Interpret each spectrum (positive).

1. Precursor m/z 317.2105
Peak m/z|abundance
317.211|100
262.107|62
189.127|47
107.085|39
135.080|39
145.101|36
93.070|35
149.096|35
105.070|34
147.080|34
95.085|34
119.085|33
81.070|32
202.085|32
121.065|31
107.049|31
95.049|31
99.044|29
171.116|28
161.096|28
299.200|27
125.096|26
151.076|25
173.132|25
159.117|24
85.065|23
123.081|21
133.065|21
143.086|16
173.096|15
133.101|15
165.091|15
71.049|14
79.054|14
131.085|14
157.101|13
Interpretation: Ion formula C20H29O3+; adduct and structure open. (p = 1.00). Elutes at 268 s.
Assigned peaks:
317.211 precursor
299.200 C20H27O2+ loss of H2O
189.127 C13H17O+
173.132 C13H17+
173.096 C12H13O+
171.116 C13H15+
165.091 C10H13O2+
161.096 C11H13O+
159.117 C12H15+
157.101 C12H13+
151.076 C9H11O2+
149.096 C10H13O+
147.080 C10H11O+
145.101 C11H13+
143.086 C11H11+
135.080 C9H11O+
133.101 C10H13+
133.065 C9H9O+
131.085 C10H11+
125.096 C8H13O+
123.081 C8H11O+
121.065 C8H9O+
119.085 C9H11+
107.085 C8H11+
107.049 C7H7O+
105.070 C8H9+
99.044 C5H7O2+
95.085 C7H11+
95.049 C6H7O+
93.070 C7H9+
85.065 C5H9O+
81.070 C6H9+
79.054 C6H7+
71.049 C4H7O+

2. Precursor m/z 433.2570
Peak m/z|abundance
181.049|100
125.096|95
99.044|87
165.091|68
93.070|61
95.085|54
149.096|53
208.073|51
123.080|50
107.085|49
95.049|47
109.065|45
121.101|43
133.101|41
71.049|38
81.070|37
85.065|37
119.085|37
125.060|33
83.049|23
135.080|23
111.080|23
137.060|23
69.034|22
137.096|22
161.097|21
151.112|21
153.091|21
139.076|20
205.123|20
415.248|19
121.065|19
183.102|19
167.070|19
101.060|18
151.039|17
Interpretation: Losses from the precursor: H2O to 415.248. Ranked ion formulas (unconfirmed): C25H37O6+, score 0.86. If C25H37O6+: fragments: 415.248 C25H35O5+, 205.123 C13H17O2+, 183.102 C10H15O3+, 181.049 C9H9O4+, 167.070 C9H11O3+, 165.091 C10H13O2+, 161.097 C11H13O+, 153.091 C9H13O2+, 151.112 C10H15O+, 151.039 C8H7O3+, 149.096 C10H13O+, 139.076 C8H11O2+, 137.096 C9H13O+, 137.060 C8H9O2+, 135.080 C9H11O+, 133.101 C10H13+, 125.096 C8H13O+, 125.060 C7H9O2+, 123.080 C8H11O+, 121.101 C9H13+, 121.065 C8H9O+, 119.085 C9H11+, 111.080 C7H11O+, 109.065 C7H9O+, 107.085 C8H11+, 101.060 C5H9O2+, 99.044 C5H7O2+, 95.085 C7H11+, 95.049 C6H7O+, 93.070 C7H9+, 85.065 C5H9O+, 83.049 C5H7O+, 81.070 C6H9+, 71.049 C4H7O+, 69.034 C4H5O+. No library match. Elutes at 270 s.

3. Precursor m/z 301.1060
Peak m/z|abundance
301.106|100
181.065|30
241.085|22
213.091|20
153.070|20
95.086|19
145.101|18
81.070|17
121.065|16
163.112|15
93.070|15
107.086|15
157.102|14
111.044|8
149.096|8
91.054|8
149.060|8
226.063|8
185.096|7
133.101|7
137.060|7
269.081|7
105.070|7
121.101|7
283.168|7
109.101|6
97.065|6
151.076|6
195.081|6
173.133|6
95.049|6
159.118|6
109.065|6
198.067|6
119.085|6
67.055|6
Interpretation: Ion formula C17H17O5+; adduct and structure open. A better scan would help confirm this. (p = 0.91). Elutes at 257 s.
Assigned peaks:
301.106 precursor
269.081 C16H13O4+ loss of CH4O
241.085 C15H13O3+ loss of C2H4O2
226.063 C14H10O3+•
213.091 C14H13O2+ loss of C3H4O3
198.067 C13H10O2+•
195.081 C14H11O+
185.096 C13H13O+
181.065 C13H9O+
157.102 C12H13+
153.070 C12H9+
151.076 C9H11O2+
149.096 C10H13O+
149.060 C9H9O2+
145.101 C11H13+
137.060 C8H9O2+
133.101 C10H13+
121.101 C9H13+
121.065 C8H9O+
119.085 C9H11+
111.044 C6H7O2+
109.065 C7H9O+
107.086 C8H11+
105.070 C8H9+
97.065 C6H9O+
95.086 C7H11+
95.049 C6H7O+
93.070 C7H9+
91.054 C7H7+
81.070 C6H9+
67.055 C5H7+

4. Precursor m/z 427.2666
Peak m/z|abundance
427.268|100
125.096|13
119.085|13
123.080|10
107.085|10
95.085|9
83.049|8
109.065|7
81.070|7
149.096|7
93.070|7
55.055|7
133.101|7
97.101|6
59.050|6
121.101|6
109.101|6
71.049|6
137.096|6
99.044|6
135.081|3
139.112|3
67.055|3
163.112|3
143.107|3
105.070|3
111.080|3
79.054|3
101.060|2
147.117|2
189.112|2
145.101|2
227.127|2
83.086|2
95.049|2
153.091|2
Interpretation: Fragments with one fitting formula: 163.112 C11H15O+, 149.096 C10H13O+, 147.117 C11H15+, 145.101 C11H13+, 143.107 C8H15O2+, 139.112 C9H15O+, 137.096 C9H13O+, 135.081 C9H11O+, 133.101 C10H13+, 125.096 C8H13O+, 123.080 C8H11O+, 121.101 C9H13+, 119.085 C9H11+, 111.080 C7H11O+, 109.101 C8H13+, 109.065 C7H9O+, 107.085 C8H11+, 105.070 C8H9+, 101.060 C5H9O2+, 99.044 C5H7O2+, 97.101 C7H13+, 95.085 C7H11+, 95.049 C6H7O+, 93.070 C7H9+, 83.086 C6H11+, 83.049 C5H7O+, 81.070 C6H9+, 79.054 C6H7+, 71.049 C4H7O+, 67.055 C5H7+, 59.050 C3H7O+. Formula: undetermined. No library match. Elutes at 277 s.

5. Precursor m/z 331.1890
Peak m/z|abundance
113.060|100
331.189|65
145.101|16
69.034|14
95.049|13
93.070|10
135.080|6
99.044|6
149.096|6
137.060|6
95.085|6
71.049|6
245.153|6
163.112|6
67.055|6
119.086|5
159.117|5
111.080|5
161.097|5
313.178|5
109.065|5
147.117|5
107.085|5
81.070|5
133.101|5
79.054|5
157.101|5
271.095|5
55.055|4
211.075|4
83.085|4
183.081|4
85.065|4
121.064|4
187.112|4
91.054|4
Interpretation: Ion formula probably C20H27O4+. (p = 0.67). Elutes at 293 s.
Assigned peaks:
331.189 precursor
245.153 C16H21O2+ loss of C4H6O2
187.112 C13H15O+
183.081 C13H11O+
163.112 C11H15O+
161.097 C11H13O+
159.117 C12H15+
157.101 C12H13+
149.096 C10H13O+
147.117 C11H15+
145.101 C11H13+
137.060 C8H9O2+
135.080 C9H11O+
133.101 C10H13+
121.064 C8H9O+
119.086 C9H11+
113.060 C6H9O2+
111.080 C7H11O+
109.065 C7H9O+
107.085 C8H11+
99.044 C5H7O2+
95.085 C7H11+
95.049 C6H7O+
93.070 C7H9+
85.065 C5H9O+
83.085 C6H11+
81.070 C6H9+
79.054 C6H7+
71.049 C4H7O+
69.034 C4H5O+
67.055 C5H7+
55.055 C4H7+

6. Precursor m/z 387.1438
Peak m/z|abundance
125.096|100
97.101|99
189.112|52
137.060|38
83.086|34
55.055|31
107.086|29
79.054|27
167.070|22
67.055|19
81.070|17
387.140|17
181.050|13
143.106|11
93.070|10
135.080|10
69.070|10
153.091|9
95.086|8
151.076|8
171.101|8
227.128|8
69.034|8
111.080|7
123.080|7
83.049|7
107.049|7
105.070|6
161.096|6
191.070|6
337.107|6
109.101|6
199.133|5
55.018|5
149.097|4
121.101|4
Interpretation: Ranked ion formulas (unconfirmed): C21H23O7+, score 0.61. If C21H23O7+: assigned ions: 337.107 C20H17O5+, 191.070 C11H11O3+, 189.112 C9H17O4+, 181.050 C9H9O4+, 171.101 C9H15O3+, 167.070 C9H11O3+, 161.096 C11H13O+, 153.091 C9H13O2+, 151.076 C9H11O2+, 143.106 C8H15O2+, 137.060 C8H9O2+, 135.080 C9H11O+, 125.096 C8H13O+, 123.080 C8H11O+, 111.080 C7H11O+, 109.101 C8H13+, 107.086 C8H11+, 107.049 C7H7O+, 105.070 C8H9+, 97.101 C7H13+, 95.086 C7H11+, 93.070 C7H9+, 83.086 C6H11+, 83.049 C5H7O+, 81.070 C6H9+, 79.054 C6H7+, 69.070 C5H9+, 69.034 C4H5O+, 67.055 C5H7+, 55.055 C4H7+, 55.018 C3H3O+. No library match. Elutes at 260 s.

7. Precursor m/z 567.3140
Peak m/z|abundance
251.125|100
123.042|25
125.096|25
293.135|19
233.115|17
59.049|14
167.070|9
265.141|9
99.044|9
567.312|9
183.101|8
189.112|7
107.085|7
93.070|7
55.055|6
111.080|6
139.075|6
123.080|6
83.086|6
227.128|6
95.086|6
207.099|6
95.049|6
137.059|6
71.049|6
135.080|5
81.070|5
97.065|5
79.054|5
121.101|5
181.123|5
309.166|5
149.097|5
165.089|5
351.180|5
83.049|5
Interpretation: Fragments with one fitting formula: 135.080 C9H11O+, 125.096 C8H13O+, 123.080 C8H11O+, 111.080 C7H11O+, 107.085 C8H11+, 99.044 C5H7O2+, 97.065 C6H9O+, 95.086 C7H11+, 95.049 C6H7O+, 93.070 C7H9+, 83.086 C6H11+, 81.070 C6H9+, 79.054 C6H7+, 71.049 C4H7O+, 59.049 C3H7O+, 55.055 C4H7+. Ranked ion formulas (unconfirmed): C28H48NaO10+, score 0.14. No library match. Elutes at 291 s.

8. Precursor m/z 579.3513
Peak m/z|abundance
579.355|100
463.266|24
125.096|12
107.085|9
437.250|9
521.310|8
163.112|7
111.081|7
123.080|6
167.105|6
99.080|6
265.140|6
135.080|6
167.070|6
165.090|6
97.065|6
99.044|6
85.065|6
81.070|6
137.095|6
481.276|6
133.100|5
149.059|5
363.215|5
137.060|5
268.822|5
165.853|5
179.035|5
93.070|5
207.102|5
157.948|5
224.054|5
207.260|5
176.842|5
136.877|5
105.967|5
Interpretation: Fragments with one fitting formula: 163.112 C11H15O+, 137.060 C8H9O2+, 135.080 C9H11O+, 125.096 C8H13O+, 123.080 C8H11O+, 111.081 C7H11O+, 107.085 C8H11+, 99.080 C6H11O+, 99.044 C5H7O2+, 97.065 C6H9O+, 93.070 C7H9+, 85.065 C5H9O+, 81.070 C6H9+. Formula: undetermined. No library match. Elutes at 272 s.

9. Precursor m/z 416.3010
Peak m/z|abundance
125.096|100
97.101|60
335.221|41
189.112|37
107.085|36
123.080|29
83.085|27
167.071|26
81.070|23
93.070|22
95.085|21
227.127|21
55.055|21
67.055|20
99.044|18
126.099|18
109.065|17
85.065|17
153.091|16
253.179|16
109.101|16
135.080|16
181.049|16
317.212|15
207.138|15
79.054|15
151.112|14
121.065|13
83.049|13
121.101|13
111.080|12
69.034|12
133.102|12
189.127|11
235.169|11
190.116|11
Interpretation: Likely formula C22H38O6 ([M+NH4]+, ion C22H42NO6+). (p = 0.84). Elutes at 306 s.
Assigned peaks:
335.221 C20H31O4+ loss of C2H11NO2
317.212 C20H29O3+ loss of C2H13NO3
253.179 C15H25O3+
227.127 C12H19O4+
207.138 C13H19O2+
189.127 C13H17O+
189.112 C9H17O4+
181.049 C9H9O4+
167.071 C9H11O3+
153.091 C9H13O2+
151.112 C10H15O+
135.080 C9H11O+
133.102 C10H13+
125.096 C8H13O+
123.080 C8H11O+
121.101 C9H13+
121.065 C8H9O+
111.080 C7H11O+
109.101 C8H13+
109.065 C7H9O+
107.085 C8H11+
99.044 C5H7O2+
97.101 C7H13+
95.085 C7H11+
93.070 C7H9+
85.065 C5H9O+
83.085 C6H11+
83.049 C5H7O+
81.070 C6H9+
79.054 C6H7+
69.034 C4H5O+
67.055 C5H7+
55.055 C4H7+

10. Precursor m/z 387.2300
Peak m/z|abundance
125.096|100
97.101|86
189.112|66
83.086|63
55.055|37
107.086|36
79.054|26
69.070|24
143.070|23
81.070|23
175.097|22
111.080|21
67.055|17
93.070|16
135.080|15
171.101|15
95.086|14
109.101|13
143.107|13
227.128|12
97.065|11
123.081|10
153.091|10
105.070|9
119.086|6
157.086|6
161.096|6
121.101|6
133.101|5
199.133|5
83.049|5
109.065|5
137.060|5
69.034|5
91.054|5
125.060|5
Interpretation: Fragments with one fitting formula: 171.101 C9H15O3+, 157.086 C8H13O3+, 143.107 C8H15O2+, 143.070 C7H11O3+, 137.060 C8H9O2+, 135.080 C9H11O+, 133.101 C10H13+, 125.096 C8H13O+, 123.081 C8H11O+, 121.101 C9H13+, 119.086 C9H11+, 111.080 C7H11O+, 109.101 C8H13+, 109.065 C7H9O+, 107.086 C8H11+, 105.070 C8H9+, 97.101 C7H13+, 97.065 C6H9O+, 95.086 C7H11+, 93.070 C7H9+, 83.086 C6H11+, 83.049 C5H7O+, 81.070 C6H9+, 79.054 C6H7+, 69.070 C5H9+, 67.055 C5H7+. Formula: undetermined. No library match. Elutes at 304 s.

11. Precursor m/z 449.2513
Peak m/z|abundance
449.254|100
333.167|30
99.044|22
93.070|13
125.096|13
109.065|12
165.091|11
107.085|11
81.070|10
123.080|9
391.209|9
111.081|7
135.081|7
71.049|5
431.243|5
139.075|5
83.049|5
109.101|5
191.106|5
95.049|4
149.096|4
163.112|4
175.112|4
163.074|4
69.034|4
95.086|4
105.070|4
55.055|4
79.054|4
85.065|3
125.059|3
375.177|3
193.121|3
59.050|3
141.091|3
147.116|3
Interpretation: Fragments with one fitting formula: 165.091 C10H13O2+, 163.112 C11H15O+, 149.096 C10H13O+, 141.091 C8H13O2+, 139.075 C8H11O2+, 135.081 C9H11O+, 125.096 C8H13O+, 125.059 C7H9O2+, 123.080 C8H11O+, 111.081 C7H11O+, 109.101 C8H13+, 109.065 C7H9O+, 107.085 C8H11+, 105.070 C8H9+, 99.044 C5H7O2+, 95.086 C7H11+, 95.049 C6H7O+, 93.070 C7H9+, 85.065 C5H9O+, 83.049 C5H7O+, 81.070 C6H9+, 79.054 C6H7+, 71.049 C4H7O+, 69.034 C4H5O+, 59.050 C3H7O+. Ranked ion formulas (unconfirmed): C23H38NaO7+, score 0.10. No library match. Elutes at 268 s.

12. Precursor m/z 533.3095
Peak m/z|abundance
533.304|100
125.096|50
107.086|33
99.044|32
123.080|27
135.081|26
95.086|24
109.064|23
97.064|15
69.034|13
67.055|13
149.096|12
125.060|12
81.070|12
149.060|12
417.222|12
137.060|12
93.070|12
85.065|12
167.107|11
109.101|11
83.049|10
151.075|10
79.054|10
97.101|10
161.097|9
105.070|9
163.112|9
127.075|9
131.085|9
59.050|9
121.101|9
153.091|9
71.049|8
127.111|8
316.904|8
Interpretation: Ranked ion formulas (unconfirmed): C30H45O8+, score 0.78. If C30H45O8+: fragment formulas: 167.107 C10H15O2+, 163.112 C11H15O+, 161.097 C11H13O+, 153.091 C9H13O2+, 151.075 C9H11O2+, 149.096 C10H13O+, 149.060 C9H9O2+, 137.060 C8H9O2+, 135.081 C9H11O+, 131.085 C10H11+, 127.111 C8H15O+, 127.075 C7H11O2+, 125.096 C8H13O+, 125.060 C7H9O2+, 123.080 C8H11O+, 121.101 C9H13+, 109.101 C8H13+, 109.064 C7H9O+, 107.086 C8H11+, 105.070 C8H9+, 99.044 C5H7O2+, 97.101 C7H13+, 97.064 C6H9O+, 95.086 C7H11+, 93.070 C7H9+, 85.065 C5H9O+, 83.049 C5H7O+, 81.070 C6H9+, 79.054 C6H7+, 71.049 C4H7O+, 69.034 C4H5O+, 67.055 C5H7+, 59.050 C3H7O+. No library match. Elutes at 289 s.

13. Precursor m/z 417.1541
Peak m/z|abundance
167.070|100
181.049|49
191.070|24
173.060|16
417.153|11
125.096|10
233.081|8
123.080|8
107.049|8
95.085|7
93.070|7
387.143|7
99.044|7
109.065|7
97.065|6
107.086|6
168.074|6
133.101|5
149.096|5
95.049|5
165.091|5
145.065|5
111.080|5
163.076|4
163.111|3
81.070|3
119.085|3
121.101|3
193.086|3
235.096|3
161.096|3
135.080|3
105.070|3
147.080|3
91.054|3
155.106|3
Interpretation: Ion formula probably C22H25O8+. (p = 0.89). Elutes at 270 s.
Assigned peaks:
417.153 precursor
387.143 C21H23O7+ loss of CH2O
233.081 C13H13O4+
191.070 C11H11O3+
181.049 C9H9O4+
173.060 C11H9O2+
167.070 C9H11O3+
165.091 C10H13O2+
149.096 C10H13O+
145.065 C10H9O+
133.101 C10H13+
125.096 C8H13O+
123.080 C8H11O+
111.080 C7H11O+
109.065 C7H9O+
107.086 C8H11+
107.049 C7H7O+
99.044 C5H7O2+
97.065 C6H9O+
95.085 C7H11+
95.049 C6H7O+
93.070 C7H9+
Chance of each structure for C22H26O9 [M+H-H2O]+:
0.20 Ciwujiatone, COc1cc(C(=O)C2COC(c3cc(OC)c(O)c(OC)c3)C2CO)cc(OC)c1O
0.80 other

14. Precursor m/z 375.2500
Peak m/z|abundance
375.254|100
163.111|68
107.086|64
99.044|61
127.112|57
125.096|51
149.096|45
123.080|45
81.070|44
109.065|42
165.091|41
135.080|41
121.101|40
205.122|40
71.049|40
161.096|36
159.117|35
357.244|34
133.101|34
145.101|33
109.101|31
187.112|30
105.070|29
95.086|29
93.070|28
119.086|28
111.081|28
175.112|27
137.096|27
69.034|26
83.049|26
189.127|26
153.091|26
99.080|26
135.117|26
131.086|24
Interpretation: Fragments with one fitting formula: 165.091 C10H13O2+, 163.111 C11H15O+, 161.096 C11H13O+, 159.117 C12H15+, 145.101 C11H13+, 137.096 C9H13O+, 135.117 C10H15+, 135.080 C9H11O+, 133.101 C10H13+, 131.086 C10H11+, 127.112 C8H15O+, 125.096 C8H13O+, 123.080 C8H11O+, 121.101 C9H13+, 119.086 C9H11+, 111.081 C7H11O+, 109.101 C8H13+, 109.065 C7H9O+, 107.086 C8H11+, 105.070 C8H9+, 99.080 C6H11O+, 99.044 C5H7O2+, 95.086 C7H11+, 93.070 C7H9+, 83.049 C5H7O+, 81.070 C6H9+, 71.049 C4H7O+, 69.034 C4H5O+. Ranked ion formulas (unconfirmed): C21H36NaO4+, score 0.13. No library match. Elutes at 285 s.

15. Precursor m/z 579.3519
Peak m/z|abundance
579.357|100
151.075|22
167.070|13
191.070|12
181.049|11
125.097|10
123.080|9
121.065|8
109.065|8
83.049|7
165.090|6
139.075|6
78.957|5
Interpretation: Ranked ion formulas (unconfirmed): C32H51O9+, score 0.90. Top candidate: [M+H]+ of C32H50O9. If C32H51O9+: peaks explained: 191.070 C11H11O3+, 181.049 C9H9O4+, 167.070 C9H11O3+, 165.090 C10H13O2+, 151.075 C9H11O2+, 139.075 C8H11O2+, 125.097 C8H13O+, 123.080 C8H11O+, 121.065 C8H9O+, 109.065 C7H9O+, 83.049 C5H7O+. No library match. Elutes at 242 s.

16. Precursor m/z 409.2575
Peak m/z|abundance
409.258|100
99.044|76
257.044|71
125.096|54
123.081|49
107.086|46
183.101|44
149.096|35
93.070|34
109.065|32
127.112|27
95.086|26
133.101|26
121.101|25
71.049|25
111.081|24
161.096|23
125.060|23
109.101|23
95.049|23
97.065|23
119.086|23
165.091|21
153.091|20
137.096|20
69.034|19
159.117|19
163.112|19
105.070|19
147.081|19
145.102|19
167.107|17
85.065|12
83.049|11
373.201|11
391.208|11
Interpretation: Fragments with one fitting formula: 167.107 C10H15O2+, 165.091 C10H13O2+, 163.112 C11H15O+, 159.117 C12H15+, 149.096 C10H13O+, 145.102 C11H13+, 137.096 C9H13O+, 133.101 C10H13+, 127.112 C8H15O+, 125.096 C8H13O+, 125.060 C7H9O2+, 123.081 C8H11O+, 121.101 C9H13+, 119.086 C9H11+, 111.081 C7H11O+, 109.101 C8H13+, 109.065 C7H9O+, 107.086 C8H11+, 105.070 C8H9+, 99.044 C5H7O2+, 97.065 C6H9O+, 95.086 C7H11+, 95.049 C6H7O+, 93.070 C7H9+, 85.065 C5H9O+, 83.049 C5H7O+, 71.049 C4H7O+, 69.034 C4H5O+. Formula: undetermined. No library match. Elutes at 258 s.

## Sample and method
Sample origin: Homo sapiens
Mass spectrometer: Q Exactive
Preparation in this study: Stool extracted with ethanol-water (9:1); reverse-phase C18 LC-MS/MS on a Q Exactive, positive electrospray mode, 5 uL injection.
Treatment: baseline (normal sleep)
Extract: ethanol-water (9:1)
Method: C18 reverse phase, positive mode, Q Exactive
Material: stool
Time: visit 2
Data set: ONR Primary - Stool
Keywords: metabolomics, GNPS, Humans, Sleep
